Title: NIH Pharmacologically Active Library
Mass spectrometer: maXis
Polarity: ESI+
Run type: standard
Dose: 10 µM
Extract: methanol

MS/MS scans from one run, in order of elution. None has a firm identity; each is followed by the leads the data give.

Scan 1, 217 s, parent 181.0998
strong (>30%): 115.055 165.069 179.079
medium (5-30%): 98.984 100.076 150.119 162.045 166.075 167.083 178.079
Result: Best ion formula, uncertain: C14H13+. The call may need more than this one scan.

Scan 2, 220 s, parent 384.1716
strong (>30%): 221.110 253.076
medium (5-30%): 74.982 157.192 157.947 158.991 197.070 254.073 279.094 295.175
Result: Fragment formulas: 254.073 C14H12N3S+, 253.076 C15H13N2S+, 221.110 C12H17N2S+. [M+H]+ of C21H25N3O2S; best candidate, uncertain: Quetiapine, OCCOCCN1CCN(C2=Nc3ccccc3Sc3ccccc32)CC1.
Structure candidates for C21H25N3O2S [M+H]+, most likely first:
- Quetiapine, OCCOCCN1CCN(C2=Nc3ccccc3Sc3ccccc32)CC1, p=58%
- none of these, p=42%

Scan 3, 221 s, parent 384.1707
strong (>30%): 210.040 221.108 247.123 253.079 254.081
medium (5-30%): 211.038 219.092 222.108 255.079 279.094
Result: Assigned ions: 279.094 C17H15N2S+, 253.079 C15H13N2S+. [M+H]+ of C21H25N3O2S, probably Quetiapine, OCCOCCN1CCN(C2=Nc3ccccc3Sc3ccccc32)CC1. Class: Benzothiazepines.
Structure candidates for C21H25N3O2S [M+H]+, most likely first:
- Quetiapine, OCCOCCN1CCN(C2=Nc3ccccc3Sc3ccccc32)CC1, p=78%
- none of these, p=22%

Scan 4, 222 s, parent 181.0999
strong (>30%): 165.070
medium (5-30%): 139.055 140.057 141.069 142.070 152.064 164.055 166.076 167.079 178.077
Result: Best ion formula, uncertain: C14H13+. The call may need more than this one scan.

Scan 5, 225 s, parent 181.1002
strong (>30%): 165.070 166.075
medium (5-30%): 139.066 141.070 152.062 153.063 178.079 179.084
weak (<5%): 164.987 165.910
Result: Best ion formula, uncertain: C14H13+. Possibly formed in the source.

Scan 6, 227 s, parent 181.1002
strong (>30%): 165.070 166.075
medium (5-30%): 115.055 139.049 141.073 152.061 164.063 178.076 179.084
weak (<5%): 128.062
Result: Best ion formula, uncertain: C14H13+. Possibly formed in the source.

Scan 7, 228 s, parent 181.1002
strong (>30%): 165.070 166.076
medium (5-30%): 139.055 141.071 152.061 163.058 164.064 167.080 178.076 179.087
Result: Assigned ions: 165.070 C13H9+, 141.071 C11H9+, 139.055 C11H7+. Best ion formula, uncertain: C14H13+.
Structure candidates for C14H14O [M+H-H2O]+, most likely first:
- cyclopropyl(naphthalen-2-yl)methanol, OC(c1ccc2ccccc2c1)C1CC1, p=7%
- 4-naphthalen-2-ylbut-3-en-2-ol, CC(O)C=Cc1ccc2ccccc2c1, p=6%
- none of these, p=87%

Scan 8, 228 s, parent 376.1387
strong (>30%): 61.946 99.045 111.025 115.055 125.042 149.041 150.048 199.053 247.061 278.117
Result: Peaks explained: 278.117 C15H20NO2S+, 247.061 C14H15S2+, 149.041 C9H9S+, 125.042 C7H9S+, 115.055 C9H7+, 111.025 C6H7S+. [M+H]+ of C20H25NO2S2; best candidate, uncertain: Tiagabine, Cc1ccsc1C(=CCCN1CCCC(C(=O)O)C1)c1sccc1C.
Structure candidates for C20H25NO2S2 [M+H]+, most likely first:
- Tiagabine, Cc1ccsc1C(=CCCN1CCCC(C(=O)O)C1)c1sccc1C, p=69%
- Cc1sccc1C(=CCCN1CCCC1CC(=O)O)c1ccsc1C, p=8%
- Cc1ccc(C(=CCCN2CCCC(C(=O)O)C2)c2ccc(C)s2)s1, p=7%
- Cc1ccsc1C(=CCCOC(=O)C1CCCNC1)c1sccc1C, p=5%
- Cc1csc(C(=CCCN2CCCC(C(=O)O)C2)c2cc(C)cs2)c1, p=5%
- none of these, p=6%

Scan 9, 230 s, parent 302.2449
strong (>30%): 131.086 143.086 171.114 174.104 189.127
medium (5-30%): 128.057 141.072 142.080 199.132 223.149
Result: Fragment formulas: 189.127 C13H17O+, 131.086 C10H11+. Best ion formula, uncertain: C20H32NO+.

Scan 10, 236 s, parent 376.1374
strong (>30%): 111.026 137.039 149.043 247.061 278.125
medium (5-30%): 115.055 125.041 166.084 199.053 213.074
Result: Peaks explained: 247.061 C14H15S2+, 149.043 C9H9S+. [M+H]+ of C20H25NO2S2, probably Tiagabine, Cc1ccsc1C(=CCCN1CCCC(C(=O)O)C1)c1sccc1C.
Structure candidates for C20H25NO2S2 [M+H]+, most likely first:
- Tiagabine, Cc1ccsc1C(=CCCN1CCCC(C(=O)O)C1)c1sccc1C, p=90%
- none of these, p=10%

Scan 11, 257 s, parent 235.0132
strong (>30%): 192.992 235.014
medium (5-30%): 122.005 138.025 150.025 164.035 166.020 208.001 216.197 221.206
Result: Precursor loses HCN to 208.001. Assigned ions: 208.001 C7H5F3NOS+, 192.992 C7H4F3OS+. [M+H]+ of C8H5F3N2OS; best candidate, uncertain: Riluzole, Nc1nc2ccc(OC(F)(F)F)cc2s1. Class: Benzothiazoles.
Structure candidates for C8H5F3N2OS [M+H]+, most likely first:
- Riluzole, Nc1nc2ccc(OC(F)(F)F)cc2s1, p=58%
- 5-(trifluoromethoxy)-1,3-benzothiazol-2-amine, Nc1nc2cc(OC(F)(F)F)ccc2s1, p=5%
- none of these, p=37%

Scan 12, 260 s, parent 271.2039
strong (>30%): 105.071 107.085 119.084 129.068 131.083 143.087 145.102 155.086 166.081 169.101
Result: Fragment formulas: 169.101 C13H13+, 129.068 C10H9+, 105.071 C8H9+. The ion is C19H27O+. Much of the strong signal is not assigned to this ion.

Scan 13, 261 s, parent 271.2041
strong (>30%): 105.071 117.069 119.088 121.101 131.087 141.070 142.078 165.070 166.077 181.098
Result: The ion is C19H27O+. This scan alone may not settle the call. Much of the strong signal is not assigned to this ion.

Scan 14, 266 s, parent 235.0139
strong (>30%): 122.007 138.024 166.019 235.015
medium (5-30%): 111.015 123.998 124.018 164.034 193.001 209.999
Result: Precursor loses C2H2O to 193.001. Fragments: 193.001 C6H4F3N2S+, 124.018 C6H3FNO+, 111.015 C2H2F3N2+. [M+H]+ of C8H5F3N2OS; best candidate, uncertain: Riluzole, Nc1nc2ccc(OC(F)(F)F)cc2s1. Class: Benzothiazoles.
Structure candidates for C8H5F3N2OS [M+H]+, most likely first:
- Riluzole, Nc1nc2ccc(OC(F)(F)F)cc2s1, p=58%
- 5-(trifluoromethoxy)-1,3-benzothiazol-2-amine, Nc1nc2cc(OC(F)(F)F)ccc2s1, p=5%
- none of these, p=37%

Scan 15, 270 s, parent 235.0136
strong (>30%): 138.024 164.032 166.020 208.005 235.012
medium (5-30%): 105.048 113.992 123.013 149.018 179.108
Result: Fragments: 208.005 C7H5F3NOS+, 164.032 C6H5F3NO+. [M+H]+ of C8H5F3N2OS; best candidate, uncertain: Riluzole, Nc1nc2ccc(OC(F)(F)F)cc2s1. Class: Benzothiazoles.
Structure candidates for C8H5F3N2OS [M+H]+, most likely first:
- Riluzole, Nc1nc2ccc(OC(F)(F)F)cc2s1, p=58%
- 5-(trifluoromethoxy)-1,3-benzothiazol-2-amine, Nc1nc2cc(OC(F)(F)F)ccc2s1, p=7%
- none of these, p=35%

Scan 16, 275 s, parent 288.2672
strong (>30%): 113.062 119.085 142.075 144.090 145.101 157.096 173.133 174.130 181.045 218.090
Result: Main product ions: 173.133 C13H17+, 145.101 C11H13+, 119.085 C9H11+. Best ion formula, uncertain: C20H34N+. Much of the strong signal is not assigned to this ion.

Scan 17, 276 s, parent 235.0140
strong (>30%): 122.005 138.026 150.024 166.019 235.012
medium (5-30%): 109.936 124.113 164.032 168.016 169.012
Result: Peaks explained: 169.012 C8H6FOS+, 164.032 C6H5F3NO+. [M+H]+ of C8H5F3N2OS; best candidate, uncertain: Riluzole, Nc1nc2ccc(OC(F)(F)F)cc2s1. Class: Benzothiazoles.
Structure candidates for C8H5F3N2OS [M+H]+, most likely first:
- Riluzole, Nc1nc2ccc(OC(F)(F)F)cc2s1, p=58%
- none of these, p=42%

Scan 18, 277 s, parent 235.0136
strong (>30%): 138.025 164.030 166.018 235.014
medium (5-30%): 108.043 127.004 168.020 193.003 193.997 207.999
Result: Precursor loses C2H2O to 193.003. Assigned ions: 193.003 C6H4F3N2S+, 164.030 C6H5F3NO+, 108.043 C6H6NO+. [M+H]+ of C8H5F3N2OS; best candidate, uncertain: Riluzole, Nc1nc2ccc(OC(F)(F)F)cc2s1.

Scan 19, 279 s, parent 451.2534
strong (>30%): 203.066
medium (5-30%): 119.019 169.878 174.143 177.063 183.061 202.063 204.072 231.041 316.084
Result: [M+H]+ of C28H32F2N2O; best candidate, uncertain: Vanoxerine, Fc1ccc(C(OCCN2CCN(CCCc3ccccc3)CC2)c2ccc(F)cc2)cc1.

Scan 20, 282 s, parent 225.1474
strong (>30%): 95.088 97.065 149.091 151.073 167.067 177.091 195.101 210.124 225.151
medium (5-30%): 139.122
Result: Main product ions: 195.101 C11H15O3+, 177.091 C11H13O2+, 151.073 C9H11O2+. Best ion formula, uncertain: C13H21O3+.

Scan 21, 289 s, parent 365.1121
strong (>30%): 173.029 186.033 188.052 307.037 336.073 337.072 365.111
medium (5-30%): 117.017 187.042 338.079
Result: Fragments: 307.037 C17H11N2S2+, 188.052 C11H10NS+. Best ion formula, uncertain: C21H21N2S2+. Class: Benzothiazoles.

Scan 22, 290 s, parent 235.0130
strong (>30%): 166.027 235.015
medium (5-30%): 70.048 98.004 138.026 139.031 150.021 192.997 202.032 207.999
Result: The ion is C8H6F3N2OS+.

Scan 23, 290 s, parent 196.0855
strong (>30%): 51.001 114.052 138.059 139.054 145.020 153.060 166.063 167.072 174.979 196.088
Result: The ion is C12H10N3+. This scan alone may not settle the call. Much of the strong signal is not assigned to this ion.

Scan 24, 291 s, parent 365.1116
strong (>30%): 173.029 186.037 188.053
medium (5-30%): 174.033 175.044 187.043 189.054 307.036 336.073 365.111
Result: Assigned ions: 307.036 C17H11N2S2+, 188.053 C11H10NS+, 186.037 C11H8NS+. Ion C21H21N2S2+, likely [M]+ of C21H21N2S2; structure open. Class: Benzothiazoles.
Structure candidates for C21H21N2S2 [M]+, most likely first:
- alazanine, CCN1C(=CC=Cc2sc3ccccc3[n+]2CC)Sc2ccccc21, p=24%
- none of these, p=76%

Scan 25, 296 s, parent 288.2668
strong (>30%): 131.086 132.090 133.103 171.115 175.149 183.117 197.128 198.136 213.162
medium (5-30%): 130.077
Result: Assigned ions: 175.149 C13H19+, 131.086 C10H11+. Best ion formula, uncertain: C20H34N+. Much of the strong signal is not assigned to this ion.

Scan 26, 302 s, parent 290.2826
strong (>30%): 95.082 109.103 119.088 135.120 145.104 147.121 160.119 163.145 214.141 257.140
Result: Best ion formula, uncertain: C20H36N+. Much of the strong signal is not assigned to this ion.

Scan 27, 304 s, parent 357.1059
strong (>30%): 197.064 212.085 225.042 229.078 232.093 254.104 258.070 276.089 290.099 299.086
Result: Ion C16H16F3N2O4+, likely [M+H]+ of C16H15F3N2O4; structure open. Class: Benzene and substituted derivatives.
Structure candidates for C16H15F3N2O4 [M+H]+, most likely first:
- Bay K8644, COC(=O)C1=C(C)NC(C)=C([N+](=O)[O-])C1c1ccccc1C(F)(F)F, p=47%
- COC(O)=C1C(C)=NC(C)=C([N+](=O)[O-])C1c1ccccc1C(F)(F)F, p=14%
- COC(=O)C1=C(C)NC(c2ccccc2C(F)(F)F)C([N+](=O)[O-])=C1C, p=6%
- COC(=O)C1=C(C)N=C(C)C([N+](=O)[O-])C1c1ccccc1C(F)(F)F, p=4%
- none of these, p=29%

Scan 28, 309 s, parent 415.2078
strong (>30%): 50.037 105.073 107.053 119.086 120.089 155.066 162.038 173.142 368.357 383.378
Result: Best ion formula, uncertain: C22H32NaO6+. This scan alone may not settle the call. Much of the strong signal is not assigned to this ion.

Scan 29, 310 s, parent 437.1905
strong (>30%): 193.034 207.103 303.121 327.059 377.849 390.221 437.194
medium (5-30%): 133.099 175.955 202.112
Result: Best ion formula, uncertain: C24H30NaO6+. Another ion of the same compound would help confirm this. Much of the strong signal is not assigned to this ion.

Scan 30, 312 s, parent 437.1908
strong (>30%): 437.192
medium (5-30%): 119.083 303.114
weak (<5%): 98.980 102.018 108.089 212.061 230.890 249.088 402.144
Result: Best ion formula, uncertain: C24H30NaO6+. Another ion of the same compound would help confirm this.
